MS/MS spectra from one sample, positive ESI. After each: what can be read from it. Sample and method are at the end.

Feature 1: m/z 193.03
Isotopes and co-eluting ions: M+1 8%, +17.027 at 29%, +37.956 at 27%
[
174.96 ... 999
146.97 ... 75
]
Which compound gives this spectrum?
Reads as inorganic or metal-containing ion. A better scan would help confirm this. RT = 10.2 min Collision energy 35.

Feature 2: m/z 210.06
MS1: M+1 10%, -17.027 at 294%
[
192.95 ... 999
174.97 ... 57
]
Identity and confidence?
Composition C6H12NO7+; not identified further. A better scan would help confirm this. RT = 10.2 min Collision energy 35.

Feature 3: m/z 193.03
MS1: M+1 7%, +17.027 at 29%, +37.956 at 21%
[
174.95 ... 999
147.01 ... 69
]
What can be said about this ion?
Reads as inorganic or metal-containing ion. A better scan would help confirm this. RT = 10.2 min Collision energy 35.

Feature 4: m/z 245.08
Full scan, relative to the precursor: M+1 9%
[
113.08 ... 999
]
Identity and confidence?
Composition C9H13N2O6+; not identified further. A better scan would help confirm this. RT = 11.7 min Collision energy 35.

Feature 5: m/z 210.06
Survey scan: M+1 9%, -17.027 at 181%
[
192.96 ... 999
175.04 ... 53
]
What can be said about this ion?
Composition C6H12NO7+; not identified further. A better scan would help confirm this. RT = 10.3 min Collision energy 35.

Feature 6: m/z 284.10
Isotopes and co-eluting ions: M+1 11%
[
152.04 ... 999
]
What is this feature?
Tentative composition C10H14N5O5+. A better scan would help confirm this. RT = 11.7 min Collision energy 35.

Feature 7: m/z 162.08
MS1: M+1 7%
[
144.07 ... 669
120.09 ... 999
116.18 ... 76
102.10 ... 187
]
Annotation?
Tentative composition C6H12NO4+. RT = 10.9 min Collision energy 35.

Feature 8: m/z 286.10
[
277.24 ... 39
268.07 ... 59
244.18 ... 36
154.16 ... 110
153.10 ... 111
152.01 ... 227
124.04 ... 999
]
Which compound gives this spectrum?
Tentative composition C11H16N3O6+. Another ion of the same compound would help confirm this. RT = 11.7 min Collision energy 35.

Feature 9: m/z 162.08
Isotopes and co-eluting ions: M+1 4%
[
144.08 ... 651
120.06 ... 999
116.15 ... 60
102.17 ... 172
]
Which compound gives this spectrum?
Tentative composition C6H12NO4+. RT = 10.8 min Collision energy 35.

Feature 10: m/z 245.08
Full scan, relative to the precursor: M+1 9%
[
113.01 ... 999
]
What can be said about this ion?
Composition C9H13N2O6+; not identified further. A better scan would help confirm this. RT = 11.7 min Collision energy 35.

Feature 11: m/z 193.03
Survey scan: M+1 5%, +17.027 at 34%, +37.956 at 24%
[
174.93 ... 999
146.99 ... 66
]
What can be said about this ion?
Composition C6H9O7+; not identified further. A better scan would help confirm this. RT = 10.2 min Collision energy 35.

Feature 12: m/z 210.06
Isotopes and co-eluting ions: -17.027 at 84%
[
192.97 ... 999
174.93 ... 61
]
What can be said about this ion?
Composition C6H12NO7+; not identified further. A better scan would help confirm this. RT = 10.3 min Collision energy 35.

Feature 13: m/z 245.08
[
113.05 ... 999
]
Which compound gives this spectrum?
Composition C9H13N2O6+; not identified further. A better scan would help confirm this. RT = 11.7 min Collision energy 35.

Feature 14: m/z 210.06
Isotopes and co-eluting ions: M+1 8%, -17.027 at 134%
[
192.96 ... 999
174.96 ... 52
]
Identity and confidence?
Composition C6H12NO7+; not identified further. A better scan would help confirm this. RT = 10.3 min Collision energy 35.

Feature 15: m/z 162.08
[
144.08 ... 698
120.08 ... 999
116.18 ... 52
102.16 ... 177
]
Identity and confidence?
Tentative composition C6H12NO4+. A better scan would help confirm this. RT = 10.7 min Collision energy 35.

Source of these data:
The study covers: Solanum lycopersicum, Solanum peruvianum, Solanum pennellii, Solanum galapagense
Instrument: LTQ-FT (Thermo Fisher Scientific)
Sample: organism: Solanum pennellii; tissue: fruit; cultivar: LA0716
Dataset: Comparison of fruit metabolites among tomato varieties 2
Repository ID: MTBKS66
